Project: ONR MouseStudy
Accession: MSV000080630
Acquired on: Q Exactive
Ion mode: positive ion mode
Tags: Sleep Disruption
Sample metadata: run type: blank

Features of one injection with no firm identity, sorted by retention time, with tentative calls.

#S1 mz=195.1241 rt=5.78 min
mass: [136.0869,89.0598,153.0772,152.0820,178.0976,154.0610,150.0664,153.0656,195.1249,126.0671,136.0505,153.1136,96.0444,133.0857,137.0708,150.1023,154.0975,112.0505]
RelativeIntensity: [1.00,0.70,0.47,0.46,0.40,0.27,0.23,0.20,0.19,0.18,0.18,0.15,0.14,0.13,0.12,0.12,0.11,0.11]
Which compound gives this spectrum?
Tentative composition C9H15N4O+. This ion alone may not settle the call. Estimated probability 0.89.
Annotated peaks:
- m/z 96.0444 C5H6NO+
- m/z 112.0505 C4H6N3O+
- m/z 126.0671 C5H8N3O+
- m/z 136.0505 C6H6N3O+
- m/z 136.0869 C7H10N3+
- m/z 137.0708 C7H9N2O+
- m/z 150.0664 C7H8N3O+
- m/z 150.1023 C8H12N3+
- m/z 152.0820 C7H10N3O+
- m/z 153.0772 C6H9N4O+
- m/z 153.1136 C7H13N4+
- m/z 154.0975 C7H12N3O+
- m/z 178.0976 C9H12N3O+
- m/z 195.1249 C9H15N4O+ precursor

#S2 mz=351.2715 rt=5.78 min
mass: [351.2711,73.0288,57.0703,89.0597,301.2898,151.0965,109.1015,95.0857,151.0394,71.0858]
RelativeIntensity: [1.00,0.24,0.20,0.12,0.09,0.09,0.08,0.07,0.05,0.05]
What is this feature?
Tentative formulas, best first: C18H39O6+, score 0.37. Fragments with one fitting formula: 109.1015 C8H13+, 95.0857 C7H11+, 89.0597 C4H9O2+, 73.0288 C3H5O2+, 71.0858 C5H11+, 57.0703 C4H9+. Commonly read as 89.0597 (polyethylene glycol unit), though other structures fit.

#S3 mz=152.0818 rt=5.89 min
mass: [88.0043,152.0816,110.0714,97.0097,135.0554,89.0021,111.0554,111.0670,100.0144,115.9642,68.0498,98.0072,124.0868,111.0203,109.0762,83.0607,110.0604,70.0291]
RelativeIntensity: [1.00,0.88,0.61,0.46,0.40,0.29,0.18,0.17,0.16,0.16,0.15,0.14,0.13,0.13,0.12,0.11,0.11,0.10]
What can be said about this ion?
Tentative composition C7H10N3O+.

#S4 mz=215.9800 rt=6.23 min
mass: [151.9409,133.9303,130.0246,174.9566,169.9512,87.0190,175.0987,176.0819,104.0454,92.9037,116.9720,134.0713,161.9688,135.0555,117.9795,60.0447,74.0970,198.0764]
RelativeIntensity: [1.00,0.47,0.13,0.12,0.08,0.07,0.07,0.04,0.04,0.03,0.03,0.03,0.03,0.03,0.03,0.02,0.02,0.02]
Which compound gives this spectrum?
Reads as inorganic or metal-containing ion. Estimated probability 0.80.

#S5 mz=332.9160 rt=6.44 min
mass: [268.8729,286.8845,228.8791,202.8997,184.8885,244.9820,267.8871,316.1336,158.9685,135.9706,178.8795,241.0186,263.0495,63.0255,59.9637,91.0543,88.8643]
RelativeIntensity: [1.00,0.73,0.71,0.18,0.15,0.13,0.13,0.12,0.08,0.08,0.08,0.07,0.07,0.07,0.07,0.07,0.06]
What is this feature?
Reads as inorganic or metal-containing ion. Estimated probability 0.80.

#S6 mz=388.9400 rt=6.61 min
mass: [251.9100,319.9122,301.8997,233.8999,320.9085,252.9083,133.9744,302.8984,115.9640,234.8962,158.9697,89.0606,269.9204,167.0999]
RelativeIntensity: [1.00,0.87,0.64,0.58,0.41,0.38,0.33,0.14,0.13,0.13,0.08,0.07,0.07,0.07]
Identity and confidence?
Reads as inorganic or metal-containing ion. Estimated probability 0.80.

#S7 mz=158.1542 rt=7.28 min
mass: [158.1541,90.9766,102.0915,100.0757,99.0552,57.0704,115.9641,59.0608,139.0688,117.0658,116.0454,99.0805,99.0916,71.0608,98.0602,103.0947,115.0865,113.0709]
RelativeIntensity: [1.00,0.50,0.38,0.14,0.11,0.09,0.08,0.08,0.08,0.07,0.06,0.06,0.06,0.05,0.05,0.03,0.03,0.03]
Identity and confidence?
The ion is C9H20NO+. A better scan would help confirm this.

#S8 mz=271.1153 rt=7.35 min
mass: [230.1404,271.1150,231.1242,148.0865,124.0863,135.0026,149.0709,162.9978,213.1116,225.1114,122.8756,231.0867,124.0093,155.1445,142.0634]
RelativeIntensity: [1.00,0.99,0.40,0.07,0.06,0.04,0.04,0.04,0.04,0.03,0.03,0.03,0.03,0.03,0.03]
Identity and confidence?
Fragments with one fitting formula: 148.0865 C8H10N3+, 124.0863 C6H10N3+.

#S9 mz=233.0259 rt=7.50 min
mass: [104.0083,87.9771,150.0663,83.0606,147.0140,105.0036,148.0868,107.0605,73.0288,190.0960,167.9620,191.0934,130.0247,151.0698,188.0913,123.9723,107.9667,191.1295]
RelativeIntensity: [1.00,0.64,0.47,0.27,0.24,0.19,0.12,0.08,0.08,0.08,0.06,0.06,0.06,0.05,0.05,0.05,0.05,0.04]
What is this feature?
Fragments with one fitting formula: 73.0288 C3H5O2+.

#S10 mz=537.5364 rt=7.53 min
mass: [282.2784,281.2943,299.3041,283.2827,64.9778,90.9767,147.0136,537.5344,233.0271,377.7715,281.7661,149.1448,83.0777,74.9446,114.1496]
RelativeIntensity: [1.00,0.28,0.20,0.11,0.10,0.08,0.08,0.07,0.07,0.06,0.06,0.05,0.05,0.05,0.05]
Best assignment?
Tentatively N-[2-(hexadecanoylamino)ethyl]hexadecanamide, CCCCCCCCCCCCCCCC(=O)NCCNC(=O)CCCCCCCCCCCCCCC or a related isomer (C34H68N2O2, [M+H]+). Class: Fatty Acyls. Estimated probability 0.55.
Structure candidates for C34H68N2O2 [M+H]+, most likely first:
- N-[2-(hexadecanoylamino)ethyl]hexadecanamide, CCCCCCCCCCCCCCCC(=O)NCCNC(=O)CCCCCCCCCCCCCCC, p=55%
- not listed, p=45%
Annotated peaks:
- m/z 281.2943 C18H37N2+
- m/z 282.2784 C18H36NO+
- m/z 299.3041 C18H39N2O+
- m/z 537.5344 C34H69N2O2+ precursor

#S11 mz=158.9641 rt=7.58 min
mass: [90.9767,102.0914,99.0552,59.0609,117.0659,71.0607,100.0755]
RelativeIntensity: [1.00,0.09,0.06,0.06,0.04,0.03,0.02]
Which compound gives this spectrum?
Reads as inorganic or metal-containing ion. Estimated probability 0.80.

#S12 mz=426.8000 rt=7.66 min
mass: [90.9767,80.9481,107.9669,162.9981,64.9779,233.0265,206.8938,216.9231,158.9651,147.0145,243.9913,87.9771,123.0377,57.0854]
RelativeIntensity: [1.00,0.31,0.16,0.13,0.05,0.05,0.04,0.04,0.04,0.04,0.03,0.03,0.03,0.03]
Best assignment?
Reads as inorganic or metal-containing ion. Estimated probability 0.80.

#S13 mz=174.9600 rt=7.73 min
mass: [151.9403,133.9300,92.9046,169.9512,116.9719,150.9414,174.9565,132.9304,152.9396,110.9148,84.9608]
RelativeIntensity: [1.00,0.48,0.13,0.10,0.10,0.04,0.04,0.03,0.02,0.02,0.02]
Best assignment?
Reads as inorganic or metal-containing ion. Estimated probability 0.80.

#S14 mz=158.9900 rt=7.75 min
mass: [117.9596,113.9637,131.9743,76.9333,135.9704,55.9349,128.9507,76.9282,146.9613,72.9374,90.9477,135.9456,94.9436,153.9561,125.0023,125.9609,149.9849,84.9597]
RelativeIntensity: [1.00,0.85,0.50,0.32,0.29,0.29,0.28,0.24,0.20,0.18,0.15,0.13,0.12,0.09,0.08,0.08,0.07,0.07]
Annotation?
Reads as inorganic or metal-containing ion. Estimated probability 0.80.

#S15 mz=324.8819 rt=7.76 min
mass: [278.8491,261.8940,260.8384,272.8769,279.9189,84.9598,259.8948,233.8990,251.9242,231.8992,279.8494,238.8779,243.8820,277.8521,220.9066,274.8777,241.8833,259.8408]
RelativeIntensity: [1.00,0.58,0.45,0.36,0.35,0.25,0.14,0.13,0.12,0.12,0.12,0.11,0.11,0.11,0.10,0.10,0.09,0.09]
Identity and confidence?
Reads as inorganic or metal-containing ion. Estimated probability 0.80.

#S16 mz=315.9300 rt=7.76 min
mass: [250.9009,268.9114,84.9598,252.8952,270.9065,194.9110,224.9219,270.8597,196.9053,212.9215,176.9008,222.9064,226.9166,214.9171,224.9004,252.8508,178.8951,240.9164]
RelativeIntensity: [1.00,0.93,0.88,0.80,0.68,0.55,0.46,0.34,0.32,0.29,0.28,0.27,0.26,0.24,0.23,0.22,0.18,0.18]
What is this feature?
Reads as inorganic or metal-containing ion. Estimated probability 0.80.

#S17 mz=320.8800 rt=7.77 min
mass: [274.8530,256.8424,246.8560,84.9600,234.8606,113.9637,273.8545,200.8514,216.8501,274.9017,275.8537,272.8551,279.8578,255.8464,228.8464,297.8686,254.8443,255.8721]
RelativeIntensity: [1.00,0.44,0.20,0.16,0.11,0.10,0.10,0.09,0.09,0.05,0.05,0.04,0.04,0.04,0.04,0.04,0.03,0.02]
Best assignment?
Reads as inorganic or metal-containing ion. Estimated probability 0.80.
